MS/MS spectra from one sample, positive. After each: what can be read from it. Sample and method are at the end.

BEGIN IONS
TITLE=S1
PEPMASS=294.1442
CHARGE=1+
86.0970 100 C5H12N+
120.0810 85 C8H10N+
166.0863 67 C9H12NO2+
277.1222 44
231.1127 40 C13H15N2O2+ loss of CH5NO2
84.0450 37 C4H6NO+
276.1332 33 C14H18N3O3+ loss of H2O
183.0991 33
110.0716 29 C5H8N3+
83.0610 20 C4H7N2+
136.0756 20 C8H10NO+
164.0929 18
182.0810 17 C9H12NO3+
181.0832 15
156.0767 14 C6H10N3O2+
171.0853 13
275.1245 10
235.1059 10
165.0550 9 C9H9O3+
180.0902 8
278.1244 7
186.0938 7
84.0821 6
97.0663 6
247.1110 6
102.0562 5
121.0856 5
139.0515 5
END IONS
Tentatively Gln-Phe, NC(=O)CCC(N)C(=O)NC(Cc1ccccc1)C(=O)O or a related isomer (C14H19N3O4, [M+H]+). Likely class: Carboxylic acids and derivatives. Confidence 0.50. RT = 63 s.
Structure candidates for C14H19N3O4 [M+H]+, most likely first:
Gln-Phe, NC(=O)CCC(N)C(=O)NC(Cc1ccccc1)C(=O)O, p=38%
not listed, p=62%

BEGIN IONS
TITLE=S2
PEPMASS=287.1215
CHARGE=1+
227.0890 100 C9H16NaO5+ loss of CH4N2O
120.0810 20 C8H10N+
166.0863 14 C9H12NO2+
86.0970 13 C5H12N+
228.0923 12
272.1603 12
123.0572 5
230.0811 5
113.0713 5 C5H9N2O+
255.1340 4
END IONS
Tentative composition C10H20N2NaO6+. Another ion of the same compound would help confirm this. Confidence 0.66. RT = 35 s

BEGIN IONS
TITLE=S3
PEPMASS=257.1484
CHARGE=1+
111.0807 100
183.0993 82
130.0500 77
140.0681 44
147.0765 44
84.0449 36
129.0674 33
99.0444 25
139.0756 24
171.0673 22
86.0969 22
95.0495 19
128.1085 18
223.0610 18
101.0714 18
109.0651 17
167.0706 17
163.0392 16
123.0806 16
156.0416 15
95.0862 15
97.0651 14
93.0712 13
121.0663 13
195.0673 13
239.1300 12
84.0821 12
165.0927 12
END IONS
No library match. No confident formula. Low-mass fragments fit 147.0765 C5H11N2O3+, 130.0500 C5H8NO3+, 111.0807 C7H11O+, 109.0651 C7H9O+, 101.0714 C4H9N2O+, 99.0444 C5H7O2+, 97.0651 C6H9O+, 95.0862 C7H11+, 95.0495 C6H7O+, 86.0969 C5H12N+, 84.0449 C4H6NO+. Often a marker: 86.0969 (leucine or isoleucine immonium), 84.0449 (glutamate or glutamine fragment); isomers are possible. RT = 92 s

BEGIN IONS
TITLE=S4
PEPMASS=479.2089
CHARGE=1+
251.1001 100
188.0705 35 C11H10NO2+
252.1034 13
205.0972 12 C11H13N2O2+
159.0763 10 C6H11N2O3+
146.0599 7 C9H8NO+
176.1030 7 C6H14N3O3+
152.0338 6 C7H6NO3+
251.0757 5
END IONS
Tentative composition C20H32N4NaO8+. Confidence 0.50. RT = 63 s

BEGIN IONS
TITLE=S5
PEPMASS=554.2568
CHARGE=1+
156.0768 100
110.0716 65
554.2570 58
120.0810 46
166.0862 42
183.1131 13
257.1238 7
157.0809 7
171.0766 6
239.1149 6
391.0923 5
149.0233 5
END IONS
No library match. No confident formula. Low-mass fragments fit 171.0766 C7H11N2O3+, 156.0768 C6H10N3O2+, 120.0810 C8H10N+. Often a marker: 120.0810 (phenylalanine immonium); isomers are possible. RT = 35 s

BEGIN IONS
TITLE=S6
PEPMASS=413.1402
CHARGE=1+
413.1413 100 precursor
140.0682 29
251.0892 15 C11H16NaO5+
250.0808 11 C11H15NaO5+•
110.0718 9
282.1487 7
156.0790 7
116.0721 7
183.1152 6
246.1261 5 C15H18O3+•
181.0517 5
229.1216 3 C15H17O2+
84.0455 3
86.0976 3
120.0825 3
301.1451 2
85.0293 2 C4H5O2+
283.0403 2
185.0445 2 C8H9O5+
136.0768 2
377.0835 2
185.1311 2
189.0545 2 C11H9O3+
374.8370 2
112.0513 1
166.0875 1
104.0270 1
148.0522 1
END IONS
C17H26NaO10+; most likely C17H26O10 as [M+Na]+. No structure assigned. This scan alone may not settle the call. Confidence 0.89. RT = 45 s.
Structure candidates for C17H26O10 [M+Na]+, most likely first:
COc1cc(CC(O)CO)cc(OC)c1OC1OC(CO)C(O)C(O)C1O, p=21%
not listed, p=79%

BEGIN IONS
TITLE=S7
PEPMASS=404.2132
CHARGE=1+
183.1129 100 C9H15N2O2+
159.0764 73 C6H11N2O3+
258.1450 61 C11H20N3O4+
140.0682 59
211.1076 54 C10H15N2O3+
86.0970 49 C5H12N+
176.1030 40 C6H14N3O3+
115.0869 33 C5H11N2O+
110.0717 30 C5H8N3+
84.0451 29 C4H6NO+
118.0867 23 C5H12NO2+
275.1709 22 C11H23N4O4+
173.1285 21 C8H17N2O2+
201.1232 17 C9H17N2O3+
369.1764 16 C16H25N4O6+ loss of H2O + NH3
113.0712 15 C5H9N2O+
130.0516 13
143.1181 11 C7H15N2O+
239.1140 11
205.1212 11 C11H15N3O+•
116.0724 10
102.0565 10
212.1144 9 C8H14N5O2+
120.0823 9
259.1524 9
189.1261 9
343.2047 9
386.2091 7
END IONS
Tentatively CC(C)C(NC(=O)C(N)CCC(=O)O)C(=O)NC(CCCNC(N)=O)C(=O)O or a related isomer (C16H29N5O7, [M+H]+). Confidence 0.64. RT = 38 s.
Structure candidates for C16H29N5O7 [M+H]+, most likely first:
CC(C)C(NC(=O)C(N)CCC(=O)O)C(=O)NC(CCCNC(N)=O)C(=O)O, p=64%
not listed, p=36%

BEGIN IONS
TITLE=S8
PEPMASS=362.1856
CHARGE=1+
188.0706 100 C11H10NO2+
205.0974 33 C11H13N2O2+
86.0970 27 C5H12N+
251.1002 20
303.0866 18
146.0600 16 C9H8NO+
159.0916 15 C10H11N2+
328.1286 12
140.0683 10
230.1082 10 C18H14+•
136.0734 9
151.0387 9
132.1019 8 C6H14NO2+
134.0448 8
189.0743 8
170.0599 7 C11H8NO+
84.0452 7 C4H6NO+
144.0809 7 C10H10N+
345.1553 6
102.0917 6 C5H12NO+
233.1532 5
130.0668 5
303.1461 5
119.0830 5
183.1151 4
88.0407 4
215.1425 4 C15H19O+
END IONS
C22H24N3O2+; most likely C22H23N3O2 as [M+H]+. No structure assigned. Confidence 0.77. RT = 63 s

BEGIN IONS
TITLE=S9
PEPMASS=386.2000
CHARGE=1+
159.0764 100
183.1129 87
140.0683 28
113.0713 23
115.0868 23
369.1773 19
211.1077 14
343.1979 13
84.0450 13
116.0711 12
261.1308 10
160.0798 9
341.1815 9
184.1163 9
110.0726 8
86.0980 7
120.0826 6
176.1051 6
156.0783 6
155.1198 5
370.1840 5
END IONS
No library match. No confident formula. Low-mass fragments fit 159.0764 C6H11N2O3+, 116.0711 C5H10NO2+, 115.0868 C5H11N2O+, 113.0713 C5H9N2O+, 84.0450 C4H6NO+. RT = 44 s

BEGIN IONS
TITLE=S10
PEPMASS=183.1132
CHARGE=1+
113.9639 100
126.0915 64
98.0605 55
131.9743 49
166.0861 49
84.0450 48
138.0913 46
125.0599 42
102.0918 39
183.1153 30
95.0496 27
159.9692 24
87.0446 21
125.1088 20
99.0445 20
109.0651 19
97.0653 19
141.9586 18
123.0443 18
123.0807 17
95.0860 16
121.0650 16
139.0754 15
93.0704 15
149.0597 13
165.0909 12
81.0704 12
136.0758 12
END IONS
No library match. No confident formula. Precursor loses NH3 to 166.0861, CH3NO to 138.0913. Low-mass fragments fit 136.0758 C8H10NO+, 126.0915 C7H12NO+, 125.0599 C7H9O2+, 123.0443 C7H7O2+, 121.0650 C8H9O+, 109.0651 C7H9O+, 102.0918 C5H12NO+, 99.0445 C5H7O2+, 98.0605 C5H8NO+, 97.0653 C6H9O+, 95.0860 C7H11+, 95.0496 C6H7O+, 93.0704 C7H9+, 87.0446 C4H7O2+, 84.0450 C4H6NO+, 81.0704 C6H9+. Often a marker: 84.0450 (glutamate or glutamine fragment); isomers are possible. RT = 47 s

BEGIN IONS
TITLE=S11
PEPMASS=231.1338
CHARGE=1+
126.0915 100 C7H12NO+
112.0760 51 C6H10NO+
84.0813 30 C5H10N+
86.0970 17 C5H12N+
85.0290 16 C4H5O2+
132.1021 14 C6H14NO2+ loss of C4H5NO2
188.1181 14
175.1077 14 C7H15N2O3+ loss of C3H4O
187.1440 12 C9H19N2O2+ loss of CO2
189.1235 11 C8H17N2O3+ loss of C2H2O
231.1339 10 precursor
130.0862 9 C6H12NO2+
115.0869 9 C5H11N2O+
213.1236 8 C10H17N2O3+ loss of H2O
116.0708 8 C5H10NO2+
129.1023 8 C6H13N2O+
85.0402 7 C3H5N2O+
127.0951 7
94.0656 7 C6H8N+
153.0912 7 C9H13O2+ loss of CH6N2O2
186.1485 5
184.0968 5 C9H14NO3+ loss of CH5NO
95.0618 5
157.0969 5 C7H13N2O2+ loss of C3H6O2
173.0825 5
143.1180 4 C7H15N2O+ loss of C3H4O3
171.1124 4 C8H15N2O2+ loss of C2H4O2
84.0450 4 C4H6NO+
END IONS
Tentatively N,N'-Diacetyl-lysine, CC(=O)NCCCCC(NC(C)=O)C(=O)O or a related isomer (C10H18N2O4, [M+H]+). Likely class: Carboxylic acids and derivatives. Confidence 0.51. RT = 32 s.
Structure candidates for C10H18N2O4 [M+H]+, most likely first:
N,N'-Diacetyl-lysine, CC(=O)NCCCCC(NC(C)=O)C(=O)O, p=35%
not listed, p=65%

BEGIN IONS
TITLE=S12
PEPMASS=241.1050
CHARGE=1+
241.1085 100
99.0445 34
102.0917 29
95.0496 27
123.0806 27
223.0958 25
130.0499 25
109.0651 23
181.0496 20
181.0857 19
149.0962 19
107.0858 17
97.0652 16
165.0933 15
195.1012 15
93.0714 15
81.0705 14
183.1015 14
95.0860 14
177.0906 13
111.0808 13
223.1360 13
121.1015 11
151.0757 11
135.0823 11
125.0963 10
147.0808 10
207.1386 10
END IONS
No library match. No confident formula. Precursor loses H2O to 223.0958. Low-mass fragments fit 111.0808 C7H11O+, 102.0917 C5H12NO+, 99.0445 C5H7O2+, 97.0652 C6H9O+, 95.0860 C7H11+, 81.0705 C6H9+. RT = 99 s

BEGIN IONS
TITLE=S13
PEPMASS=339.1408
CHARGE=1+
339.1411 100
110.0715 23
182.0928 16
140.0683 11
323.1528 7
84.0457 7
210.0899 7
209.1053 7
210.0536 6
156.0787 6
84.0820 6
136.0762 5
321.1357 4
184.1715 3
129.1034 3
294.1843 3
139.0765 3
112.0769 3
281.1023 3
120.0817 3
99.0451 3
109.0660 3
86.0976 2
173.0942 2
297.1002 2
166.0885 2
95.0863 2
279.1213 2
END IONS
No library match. No confident formula. Low-mass fragments fit 136.0762 C8H10NO+, 120.0817 C8H10N+, 95.0863 C7H11+. Often a marker: 136.0762 (tyrosine immonium); isomers are possible. RT = 93 s

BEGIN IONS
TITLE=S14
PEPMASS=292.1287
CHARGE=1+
159.0917 100 C10H11N2+
275.1014 49
132.0807 28 C9H10N+
130.0653 25 C9H8N+
144.0809 20 C10H10N+
170.0598 18 C11H8NO+
110.0716 17 C5H8N3+
156.0768 13 C6H10N3O2+
160.0953 13
275.1282 11
276.1059 10
247.1074 7 C13H15N2O3+ loss of CH3NO
139.0394 6 C7H7O3+
120.0825 6
136.0773 5
251.1042 5
123.0455 5
130.0509 4 C5H8NO3+
86.0977 4
165.0567 4
116.0356 4
END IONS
Tentatively Trp-Ser, NC(Cc1c[nH]c2ccccc12)C(=O)NC(CO)C(=O)O or a related isomer (C14H17N3O4, [M+H]+). Likely class: Carboxylic acids and derivatives. Confidence 0.59. RT = 45 s.
Structure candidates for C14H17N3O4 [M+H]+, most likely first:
Trp-Ser, NC(Cc1c[nH]c2ccccc12)C(=O)NC(CO)C(=O)O, p=59%
not listed, p=41%

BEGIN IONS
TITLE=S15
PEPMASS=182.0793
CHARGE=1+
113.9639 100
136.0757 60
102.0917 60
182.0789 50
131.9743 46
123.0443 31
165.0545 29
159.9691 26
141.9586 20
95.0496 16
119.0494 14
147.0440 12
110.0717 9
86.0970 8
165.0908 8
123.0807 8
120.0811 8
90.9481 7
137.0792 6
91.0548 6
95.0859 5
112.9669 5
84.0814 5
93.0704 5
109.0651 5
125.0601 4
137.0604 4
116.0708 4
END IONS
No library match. No confident formula. Low-mass fragments fit 102.0917 C5H12NO+, 86.0970 C5H12N+. RT = 35 s

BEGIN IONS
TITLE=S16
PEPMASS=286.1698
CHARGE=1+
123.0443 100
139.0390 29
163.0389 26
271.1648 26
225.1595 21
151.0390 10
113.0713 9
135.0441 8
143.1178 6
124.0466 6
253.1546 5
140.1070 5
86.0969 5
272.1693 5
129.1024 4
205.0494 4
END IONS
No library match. No confident formula. Low-mass fragments fit 113.0713 C5H9N2O+. RT = 102 s

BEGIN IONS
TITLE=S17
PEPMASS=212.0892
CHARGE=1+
153.0523 100 C6H10NaO3+ loss of C2H5NO
212.0891 88 precursor
166.0839 79 C7H13NNaO2+ loss of CH2O2
88.9690 23
168.0106 21
116.9636 12
110.0715 12
111.9847 11
83.0222 11
167.0702 10
134.9739 10
158.9739 9
156.0765 9
144.9944 8
195.0770 8
113.9641 8
90.9481 8
86.0970 8 C5H12N+
84.0814 8 C5H10N+
167.0873 7
120.0809 7 C8H10N+ loss of H5NaO4
189.0065 6
142.9791 5
163.0052 5
126.0913 5 C7H12NO+ loss of CH3NaO3
195.0598 5
84.0451 5 C4H6NO+
149.0596 5
END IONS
C8H15NNaO4+; most likely C8H15NO4 as [M+Na]+. No structure assigned. Confidence 0.78. RT = 33 s

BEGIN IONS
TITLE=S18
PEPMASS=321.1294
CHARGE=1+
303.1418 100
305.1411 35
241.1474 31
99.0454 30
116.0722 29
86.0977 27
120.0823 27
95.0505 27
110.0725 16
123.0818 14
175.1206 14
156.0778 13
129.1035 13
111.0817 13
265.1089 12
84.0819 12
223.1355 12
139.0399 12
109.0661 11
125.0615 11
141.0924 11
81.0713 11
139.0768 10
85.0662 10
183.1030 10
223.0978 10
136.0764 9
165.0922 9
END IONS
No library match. No confident formula. Low-mass fragments fit 139.0399 C7H7O3+, 136.0764 C8H10NO+. RT = 96 s

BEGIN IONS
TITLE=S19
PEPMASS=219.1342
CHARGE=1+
176.1182 100
90.0555 82 C3H8NO2+
132.1020 77 C6H14NO2+ loss of C3H5NO2
175.0867 75
95.0609 60 C5H7N2+
86.0970 55 C5H12N+
173.1284 48 C8H17N2O2+ loss of CH2O2
202.1074 33 C9H16NO4+ loss of NH3
191.0588 31
219.1334 30 precursor
184.0967 25 C9H14NO3+ loss of H2O + NH3
185.0810 22
158.0602 22
94.0656 19 C6H8N+
82.0657 18 C5H8N+
116.0345 16 C4H6NO3+
189.0433 14
181.0497 11
132.0812 11
130.0652 11 C9H8N+ loss of H11NO4
209.0703 10
124.0772 10
133.0172 10
125.0599 9 C7H9O2+ loss of C2H10N2O2
157.0501 9
85.0653 9 C5H9O+
131.0016 9
167.0705 8
END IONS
C9H19N2O4+; most likely C9H18N2O4 as [M+H]+. No structure assigned. Likely class: Carboxylic acids and derivatives. Confidence 0.95. RT = 43 s

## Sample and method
Organism or sample type: Homo sapiens
Instrument: Q Exactive
Preparation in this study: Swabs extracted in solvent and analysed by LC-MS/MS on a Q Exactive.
Sample: material: skin swab; area: right
Dataset: MS Group 3 through 3
Accession: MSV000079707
